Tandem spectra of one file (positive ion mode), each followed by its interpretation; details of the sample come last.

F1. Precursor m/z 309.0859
145.0199 70
157.0095 95
175.0269 99
193.0368 330
202.8997 109
219.0606 153
233.8905 66
237.0671 162 C14H9N2O2+
248.9451 70
250.2151 67
261.9146 96
263.0811 1000 C16H11N2O2+
264.0822 126
270.9152 73
272.8939 105
272.9879 80
281.0925 213 C16H13N2O3+
281.9155 77
287.9268 94
290.8903 48
290.9221 67
299.9075 78
300.9147 70
306.9430 51
309.0873 121 C17H13N2O4+ (precursor)
-> Likely formula C17H12N2O4 ([M+H]+, ion C17H13N2O4+). This scan alone may not settle the call. Eluted at 47 s.
Possible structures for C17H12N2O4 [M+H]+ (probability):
  Flazin, O=C(O)c1cc2c([nH]c3ccccc32)c(-c2ccc(CO)o2)n1 40%
  none of these 60%

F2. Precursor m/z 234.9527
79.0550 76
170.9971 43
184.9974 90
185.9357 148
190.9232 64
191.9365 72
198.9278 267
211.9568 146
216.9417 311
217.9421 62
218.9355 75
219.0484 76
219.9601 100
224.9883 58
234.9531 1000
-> Likely inorganic or metal-containing ion. This scan alone may not settle the call. Eluted at 49 s.

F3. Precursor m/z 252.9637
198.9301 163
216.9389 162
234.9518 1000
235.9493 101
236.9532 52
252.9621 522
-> Likely inorganic or metal-containing ion. Eluted at 51 s.

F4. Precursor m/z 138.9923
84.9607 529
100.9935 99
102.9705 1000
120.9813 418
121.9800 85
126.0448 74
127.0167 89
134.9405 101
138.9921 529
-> Reads as calcium adduct ion (CaCH7O5+). Eluted at 54 s.

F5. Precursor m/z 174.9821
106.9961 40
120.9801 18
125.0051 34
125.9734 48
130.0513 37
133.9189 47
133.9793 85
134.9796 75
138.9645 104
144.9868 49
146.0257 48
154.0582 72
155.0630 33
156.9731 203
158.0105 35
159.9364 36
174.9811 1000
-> Likely inorganic or metal-containing ion. This scan alone may not settle the call. Eluted at 55 s.

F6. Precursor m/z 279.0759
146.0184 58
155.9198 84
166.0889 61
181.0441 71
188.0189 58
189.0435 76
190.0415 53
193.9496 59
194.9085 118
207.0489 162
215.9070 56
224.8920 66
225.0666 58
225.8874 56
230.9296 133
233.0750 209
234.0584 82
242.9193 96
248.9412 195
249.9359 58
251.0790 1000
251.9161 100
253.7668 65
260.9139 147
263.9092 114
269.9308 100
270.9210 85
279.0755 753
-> Tentative composition C16H11N2O3+. This scan alone may not settle the call. Eluted at 55 s.

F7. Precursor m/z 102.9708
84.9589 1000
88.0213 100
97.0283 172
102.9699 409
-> Likely inorganic or metal-containing ion. This scan alone may not settle the call. Eluted at 56 s.

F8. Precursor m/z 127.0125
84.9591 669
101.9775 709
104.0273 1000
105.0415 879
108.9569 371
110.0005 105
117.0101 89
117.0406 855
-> Likely inorganic or metal-containing ion. This scan alone may not settle the call. Eluted at 58 s.

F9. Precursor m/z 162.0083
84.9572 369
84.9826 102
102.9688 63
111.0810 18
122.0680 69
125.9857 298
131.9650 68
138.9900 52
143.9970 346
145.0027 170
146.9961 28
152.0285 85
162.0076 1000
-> Likely inorganic or metal-containing ion. This scan alone may not settle the call. Eluted at 59 s.

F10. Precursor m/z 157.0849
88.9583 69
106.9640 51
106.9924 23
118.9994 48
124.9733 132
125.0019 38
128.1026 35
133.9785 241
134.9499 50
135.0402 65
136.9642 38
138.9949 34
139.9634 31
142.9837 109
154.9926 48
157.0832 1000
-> Likely inorganic or metal-containing ion. This scan alone may not settle the call. Eluted at 60 s.

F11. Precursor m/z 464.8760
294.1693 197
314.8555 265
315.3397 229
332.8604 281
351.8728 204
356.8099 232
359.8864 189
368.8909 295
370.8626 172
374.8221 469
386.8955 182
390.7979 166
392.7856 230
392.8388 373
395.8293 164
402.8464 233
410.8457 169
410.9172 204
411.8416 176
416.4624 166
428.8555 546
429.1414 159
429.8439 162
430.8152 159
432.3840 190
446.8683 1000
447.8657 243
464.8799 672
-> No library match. Formula: undetermined. Neutral losses: H2O to 446.8683, 2 H2O to 428.8555, 3 H2O to 410.8457. Eluted at 64 s.

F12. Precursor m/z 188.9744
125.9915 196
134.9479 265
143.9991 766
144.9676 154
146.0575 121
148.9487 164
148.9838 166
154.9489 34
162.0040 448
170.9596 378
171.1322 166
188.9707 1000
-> Likely inorganic or metal-containing ion. This scan alone may not settle the call. Eluted at 65 s.

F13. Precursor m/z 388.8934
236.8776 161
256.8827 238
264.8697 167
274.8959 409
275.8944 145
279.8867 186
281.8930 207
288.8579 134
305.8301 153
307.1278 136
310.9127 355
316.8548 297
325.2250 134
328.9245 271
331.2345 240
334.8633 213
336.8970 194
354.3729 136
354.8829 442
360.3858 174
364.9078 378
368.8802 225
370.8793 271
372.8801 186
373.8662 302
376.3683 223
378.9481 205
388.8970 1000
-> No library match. Formula: undetermined. Neutral losses: 3 H2O to 334.8633. Eluted at 65 s.

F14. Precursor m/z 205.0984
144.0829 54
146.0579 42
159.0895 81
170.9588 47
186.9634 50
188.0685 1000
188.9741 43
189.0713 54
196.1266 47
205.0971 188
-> Tentative composition C11H13N2O2+. This scan alone may not settle the call. Eluted at 67 s.

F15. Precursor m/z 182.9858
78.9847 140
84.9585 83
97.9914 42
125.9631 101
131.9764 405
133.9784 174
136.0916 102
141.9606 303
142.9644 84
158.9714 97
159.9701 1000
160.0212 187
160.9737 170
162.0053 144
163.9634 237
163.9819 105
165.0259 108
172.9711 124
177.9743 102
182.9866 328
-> Tentative composition C9H4NaOS+. This scan alone may not settle the call. Much of the strong signal is not assigned to this ion. Eluted at 68 s.

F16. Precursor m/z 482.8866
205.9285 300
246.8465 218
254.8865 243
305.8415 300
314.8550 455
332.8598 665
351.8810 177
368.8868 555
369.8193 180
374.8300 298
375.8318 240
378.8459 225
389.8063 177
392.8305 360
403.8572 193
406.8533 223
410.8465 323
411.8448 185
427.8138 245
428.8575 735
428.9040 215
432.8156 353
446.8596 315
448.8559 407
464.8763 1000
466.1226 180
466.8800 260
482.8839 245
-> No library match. Formula: undetermined. Neutral losses: H2O to 464.8763, 3 H2O to 428.8575. Eluted at 72 s.

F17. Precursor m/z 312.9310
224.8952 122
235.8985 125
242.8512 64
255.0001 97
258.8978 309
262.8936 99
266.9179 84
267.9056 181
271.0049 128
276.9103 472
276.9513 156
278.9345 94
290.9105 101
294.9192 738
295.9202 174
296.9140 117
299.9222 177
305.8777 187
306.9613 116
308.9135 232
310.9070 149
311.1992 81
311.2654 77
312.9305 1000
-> Likely inorganic or metal-containing ion. This scan alone may not settle the call. Eluted at 73 s.

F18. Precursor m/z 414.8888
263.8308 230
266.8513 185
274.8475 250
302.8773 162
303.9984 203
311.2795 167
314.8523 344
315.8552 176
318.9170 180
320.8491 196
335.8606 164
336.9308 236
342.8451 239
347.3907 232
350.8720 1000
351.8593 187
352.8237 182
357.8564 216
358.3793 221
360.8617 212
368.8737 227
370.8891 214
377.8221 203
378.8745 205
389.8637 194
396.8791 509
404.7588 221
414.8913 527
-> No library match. Formula: undetermined. Neutral losses: H2O to 396.8791, CH2O2 + H2O to 350.8720. Eluted at 73 s.

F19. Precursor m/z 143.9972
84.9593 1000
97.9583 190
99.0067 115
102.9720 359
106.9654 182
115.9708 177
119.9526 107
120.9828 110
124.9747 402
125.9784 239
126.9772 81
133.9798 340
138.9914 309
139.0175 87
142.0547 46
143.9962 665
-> Likely inorganic or metal-containing ion. Eluted at 74 s.

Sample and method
Species: Homo sapiens
Acquired on: maXis
Clinical group: healthy
Material: facial skin swab
Extract: ethanol-water 1:1
Method: C18 reverse phase, ESI positive, maXis
Data set: Shiseido skin samples
Accession: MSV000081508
